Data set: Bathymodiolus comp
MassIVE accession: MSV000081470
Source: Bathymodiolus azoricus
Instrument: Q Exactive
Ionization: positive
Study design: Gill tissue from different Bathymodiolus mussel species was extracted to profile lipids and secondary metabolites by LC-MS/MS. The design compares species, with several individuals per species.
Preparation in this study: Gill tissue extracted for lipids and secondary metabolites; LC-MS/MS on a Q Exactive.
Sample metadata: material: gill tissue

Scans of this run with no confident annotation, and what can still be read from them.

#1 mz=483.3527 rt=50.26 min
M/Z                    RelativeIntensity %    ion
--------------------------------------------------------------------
57.0342                9                      C3H5O+
59.0499                100                    C3H7O+
71.0862                3
81.0704                3
89.0602                7                      C4H9O2+
90.9770                7
101.0601               20                     C5H9O2+
115.0754               4
117.0911               23                     C6H13O2+
133.0860               3
179.1042               29
298.1539               16
311.2582               8
360.7849               5
465.2980               15
466.2995               4
Interpretation: [M+H]+ of C24H50O9; probably PPG (8), CC(O)COC(C)COC(C)COC(C)COC(C)COC(C)COC(C)COC(C)CO or a near isomer.
Candidates for C24H50O9 [M+H]+, with the chance of each: PPG (8), CC(O)COC(C)COC(C)COC(C)COC(C)COC(C)COC(C)COC(C)CO: 0.41 | something else: 0.59

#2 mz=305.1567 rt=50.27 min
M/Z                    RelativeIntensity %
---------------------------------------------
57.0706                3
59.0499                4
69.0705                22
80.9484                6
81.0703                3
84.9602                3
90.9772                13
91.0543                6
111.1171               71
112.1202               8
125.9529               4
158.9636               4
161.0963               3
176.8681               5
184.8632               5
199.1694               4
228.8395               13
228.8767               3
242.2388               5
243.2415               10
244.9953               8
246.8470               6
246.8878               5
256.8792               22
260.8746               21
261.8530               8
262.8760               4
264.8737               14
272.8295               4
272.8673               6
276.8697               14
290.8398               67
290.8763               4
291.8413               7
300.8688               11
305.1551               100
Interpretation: Low-mass fragments fit 111.1171 C8H15+, 91.0543 C7H7+, 69.0705 C5H9+, 59.0499 C3H7O+.

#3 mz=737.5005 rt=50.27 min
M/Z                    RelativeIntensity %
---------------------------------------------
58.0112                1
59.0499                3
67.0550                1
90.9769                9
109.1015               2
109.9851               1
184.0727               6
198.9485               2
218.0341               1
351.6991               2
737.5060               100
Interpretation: Low-mass fragments fit 109.1015 C8H13+, 67.0550 C5H7+, 59.0499 C3H7O+.

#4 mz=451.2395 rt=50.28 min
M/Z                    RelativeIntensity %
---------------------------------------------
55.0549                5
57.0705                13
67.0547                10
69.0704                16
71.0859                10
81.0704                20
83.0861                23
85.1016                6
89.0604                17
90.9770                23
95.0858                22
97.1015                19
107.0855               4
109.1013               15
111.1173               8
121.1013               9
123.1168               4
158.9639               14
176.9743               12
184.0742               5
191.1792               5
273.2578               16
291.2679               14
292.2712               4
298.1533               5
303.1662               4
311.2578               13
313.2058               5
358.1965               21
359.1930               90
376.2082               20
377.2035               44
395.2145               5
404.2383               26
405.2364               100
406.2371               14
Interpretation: Precursor loses CH2O2 to 405.2364, C2H5NO2 to 376.2082. Low-mass fragments fit 121.1013 C9H13+, 111.1173 C8H15+, 109.1013 C8H13+, 97.1015 C7H13+, 95.0858 C7H11+, 89.0604 C4H9O2+, 85.1016 C6H13+, 83.0861 C6H11+, 81.0704 C6H9+, 71.0859 C5H11+, 69.0704 C5H9+, 67.0547 C5H7+, 57.0705 C4H9+. Commonly read as 89.0604 (polyethylene glycol unit), though other structures fit. Tentative formulas, best first: C18H35N4O9+, score 0.17.

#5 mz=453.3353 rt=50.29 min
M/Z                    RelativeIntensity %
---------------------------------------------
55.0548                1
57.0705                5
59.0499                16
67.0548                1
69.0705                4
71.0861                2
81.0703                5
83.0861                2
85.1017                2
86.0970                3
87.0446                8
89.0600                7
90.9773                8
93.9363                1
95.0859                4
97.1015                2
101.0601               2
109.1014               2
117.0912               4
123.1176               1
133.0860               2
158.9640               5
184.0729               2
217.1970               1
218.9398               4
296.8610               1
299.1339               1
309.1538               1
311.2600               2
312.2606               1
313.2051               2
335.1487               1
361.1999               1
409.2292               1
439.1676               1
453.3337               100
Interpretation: Low-mass fragments fit 133.0860 C6H13O3+, 123.1176 C9H15+, 117.0912 C6H13O2+, 109.1014 C8H13+, 101.0601 C5H9O2+, 97.1015 C7H13+, 95.0859 C7H11+, 89.0600 C4H9O2+, 87.0446 C4H7O2+, 86.0970 C5H12N+, 85.1017 C6H13+, 83.0861 C6H11+, 81.0703 C6H9+, 71.0861 C5H11+, 69.0705 C5H9+, 67.0548 C5H7+, 59.0499 C3H7O+, 57.0705 C4H9+, 55.0548 C4H7+. Commonly read as 89.0600 (polyethylene glycol unit), though other structures fit.

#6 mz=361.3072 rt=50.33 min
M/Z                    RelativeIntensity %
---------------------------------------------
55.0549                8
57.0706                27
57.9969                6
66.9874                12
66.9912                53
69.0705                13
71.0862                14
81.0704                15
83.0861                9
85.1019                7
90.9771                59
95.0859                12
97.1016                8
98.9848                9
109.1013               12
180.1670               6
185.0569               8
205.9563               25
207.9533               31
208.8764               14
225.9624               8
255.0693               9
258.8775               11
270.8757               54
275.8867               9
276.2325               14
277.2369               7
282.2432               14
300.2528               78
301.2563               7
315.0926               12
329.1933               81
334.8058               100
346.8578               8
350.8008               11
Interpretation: Ion formula C22H42NaO2+; adduct and structure open. This ion alone may not settle the call. Much of the strong signal is not assigned to this ion.

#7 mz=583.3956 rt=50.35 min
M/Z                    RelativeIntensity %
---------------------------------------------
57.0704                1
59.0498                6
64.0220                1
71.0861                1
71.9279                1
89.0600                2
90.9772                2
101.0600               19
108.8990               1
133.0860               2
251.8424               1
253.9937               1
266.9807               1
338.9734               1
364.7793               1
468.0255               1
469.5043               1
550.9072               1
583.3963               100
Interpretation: Low-mass fragments fit 133.0860 C6H13O3+, 101.0600 C5H9O2+, 89.0600 C4H9O2+, 71.0861 C5H11+, 59.0498 C3H7O+, 57.0704 C4H9+. Tentative formulas, best first: C31H55N2O8+, score 0.25.

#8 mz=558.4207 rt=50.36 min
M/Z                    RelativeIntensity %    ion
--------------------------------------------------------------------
57.0342                5                      C3H5O+
58.0588                2
59.0499                100                    C3H7O+
89.0604                3
90.9771                5
99.0805                3
101.0597               3
115.0756               3
117.0911               43                     C6H13O2+
175.1332               4                      C9H19O3+
225.9489               2
360.8607               2
362.7822               9
366.7744               3
368.7755               3
411.2288               3
439.3356               3
448.9393               3
Interpretation: Tentatively PPG (9), CC(O)COC(C)COC(C)COC(C)COC(C)COC(C)COC(C)COC(C)COC(C)CO (C27H56O10, [M+NH4]+).
Candidates for C27H56O10 [M+NH4]+, with the chance of each: PPG (9), CC(O)COC(C)COC(C)COC(C)COC(C)COC(C)COC(C)COC(C)COC(C)CO: 0.57 | something else: 0.43

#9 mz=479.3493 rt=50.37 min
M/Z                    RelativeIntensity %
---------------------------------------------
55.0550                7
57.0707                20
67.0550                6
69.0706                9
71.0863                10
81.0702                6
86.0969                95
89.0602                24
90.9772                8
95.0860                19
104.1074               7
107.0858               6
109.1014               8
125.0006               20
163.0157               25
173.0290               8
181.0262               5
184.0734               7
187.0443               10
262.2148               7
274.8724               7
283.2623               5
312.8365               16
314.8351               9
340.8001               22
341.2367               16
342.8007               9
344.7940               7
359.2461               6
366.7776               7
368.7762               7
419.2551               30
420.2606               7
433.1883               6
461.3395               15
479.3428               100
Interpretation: Precursor loses H2O to 461.3395. Low-mass fragments fit 109.1014 C8H13+, 107.0858 C8H11+, 104.1074 C5H14NO+, 95.0860 C7H11+, 89.0602 C4H9O2+, 86.0969 C5H12N+, 81.0702 C6H9+, 71.0863 C5H11+, 69.0706 C5H9+, 67.0550 C5H7+. Commonly read as 89.0602 (polyethylene glycol unit), though other structures fit.

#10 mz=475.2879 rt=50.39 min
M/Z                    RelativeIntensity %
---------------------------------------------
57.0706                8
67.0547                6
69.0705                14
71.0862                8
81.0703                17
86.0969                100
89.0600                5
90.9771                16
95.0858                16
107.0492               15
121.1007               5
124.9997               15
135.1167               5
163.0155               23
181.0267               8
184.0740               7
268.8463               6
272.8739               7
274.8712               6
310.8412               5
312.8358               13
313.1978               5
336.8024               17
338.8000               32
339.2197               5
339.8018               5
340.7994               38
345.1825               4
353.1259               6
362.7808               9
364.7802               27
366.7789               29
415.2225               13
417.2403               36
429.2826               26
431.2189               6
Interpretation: Low-mass fragments fit 135.1167 C10H15+, 107.0492 C7H7O+, 95.0858 C7H11+, 86.0969 C5H12N+, 81.0703 C6H9+, 71.0862 C5H11+, 69.0705 C5H9+, 67.0547 C5H7+, 57.0706 C4H9+.

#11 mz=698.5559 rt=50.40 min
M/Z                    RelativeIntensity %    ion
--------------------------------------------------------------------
59.0499                9                      C3H7O+
63.0715                3
69.0705                2
81.0704                4
83.0858                2
88.0398                2
90.9773                8
101.0601               5                      C5H9O2+
121.1011               2
169.8376               2
206.1280               2
250.2532               8                      C17H32N+
256.2618               2
262.2527               100                    C18H32N+
263.2572               5
280.2642               14                     C18H34NO+
318.3142               3
319.1424               11
473.1485               4
500.4791               2
556.5417               5
Interpretation: A weak lead: HexCer 34:2;O2, C40H75NO8, [M+H]+.

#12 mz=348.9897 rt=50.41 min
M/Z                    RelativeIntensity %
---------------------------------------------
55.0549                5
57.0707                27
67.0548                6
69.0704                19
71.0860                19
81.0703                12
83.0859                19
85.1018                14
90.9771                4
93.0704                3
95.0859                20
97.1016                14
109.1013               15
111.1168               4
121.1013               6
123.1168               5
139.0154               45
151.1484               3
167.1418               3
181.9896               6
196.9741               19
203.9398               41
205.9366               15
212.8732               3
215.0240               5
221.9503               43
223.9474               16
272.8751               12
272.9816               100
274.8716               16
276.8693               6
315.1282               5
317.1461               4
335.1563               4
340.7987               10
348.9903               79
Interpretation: Ion formula C9H18Cl3NaO4P+; adduct and structure open.

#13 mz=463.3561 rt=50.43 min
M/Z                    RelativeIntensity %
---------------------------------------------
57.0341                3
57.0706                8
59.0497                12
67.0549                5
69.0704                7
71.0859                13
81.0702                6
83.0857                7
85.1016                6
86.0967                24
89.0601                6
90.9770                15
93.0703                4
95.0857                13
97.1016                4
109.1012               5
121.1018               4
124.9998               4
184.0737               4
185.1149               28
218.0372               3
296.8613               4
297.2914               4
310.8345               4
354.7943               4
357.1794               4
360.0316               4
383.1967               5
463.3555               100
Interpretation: Low-mass fragments fit 121.1018 C9H13+, 109.1012 C8H13+, 97.1016 C7H13+, 95.0857 C7H11+, 93.0703 C7H9+, 89.0601 C4H9O2+, 86.0967 C5H12N+, 85.1016 C6H13+, 83.0857 C6H11+, 81.0702 C6H9+, 71.0859 C5H11+, 69.0704 C5H9+, 67.0549 C5H7+, 59.0497 C3H7O+, 57.0706 C4H9+, 57.0341 C3H5O+. Commonly read as 89.0601 (polyethylene glycol unit), though other structures fit.

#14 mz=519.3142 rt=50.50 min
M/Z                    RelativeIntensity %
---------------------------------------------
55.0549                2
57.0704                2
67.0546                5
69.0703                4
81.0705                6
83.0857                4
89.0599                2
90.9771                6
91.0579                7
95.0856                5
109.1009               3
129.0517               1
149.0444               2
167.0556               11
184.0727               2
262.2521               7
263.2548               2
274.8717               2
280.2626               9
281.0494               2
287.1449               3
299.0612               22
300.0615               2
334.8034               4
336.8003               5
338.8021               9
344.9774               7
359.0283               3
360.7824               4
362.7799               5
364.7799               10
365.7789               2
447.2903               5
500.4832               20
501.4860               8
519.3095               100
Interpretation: Reads as siloxane background ion. This scan alone may not settle the call.

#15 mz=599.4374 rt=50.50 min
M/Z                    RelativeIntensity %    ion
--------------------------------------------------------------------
57.0342                5                      C3H5O+
59.0499                100                    C3H7O+
67.0550                4                      C5H7+
71.9979                3
80.9484                4
81.0703                4
89.0599                5                      C4H9O2+
90.9771                20
95.0863                5                      C7H11+
101.0602               27                     C5H9O2+
107.9667               4
117.0915               19                     C6H13O2+
293.7384               3
362.7821               7
364.7813               4
384.4709               4
424.2911               4
453.6730               6
471.0525               4
599.4326               20                     C30H63O11+ (precursor)
Interpretation: Tentatively CC(O)COC(C)COC(C)COC(C)COC(C)COCC(C)OCC(C)OCC(C)OCC(C)OCC(C)O or a related isomer (C30H62O11, [M+H]+).
Candidates for C30H62O11 [M+H]+, with the chance of each: PPG (10), CC(O)COC(C)COC(C)COC(C)COC(C)COC(C)COC(C)COC(C)COC(C)COC(C)CO: 0.30 | CC(O)COC(C)COC(C)COC(C)COC(C)COCC(C)OCC(C)OCC(C)OCC(C)OCC(C)O: 0.13 | something else: 0.57

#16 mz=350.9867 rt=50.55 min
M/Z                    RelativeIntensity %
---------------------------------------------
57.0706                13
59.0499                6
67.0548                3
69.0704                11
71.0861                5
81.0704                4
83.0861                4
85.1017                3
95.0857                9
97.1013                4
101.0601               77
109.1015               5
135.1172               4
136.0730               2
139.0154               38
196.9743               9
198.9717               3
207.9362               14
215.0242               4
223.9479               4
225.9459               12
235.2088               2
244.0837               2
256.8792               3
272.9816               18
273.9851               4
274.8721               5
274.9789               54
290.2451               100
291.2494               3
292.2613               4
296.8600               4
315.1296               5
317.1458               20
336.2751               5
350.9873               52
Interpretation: Best ion formula, uncertain: C9H18Cl3NaO4P+. The selected precursor is its M+2 isotope peak.
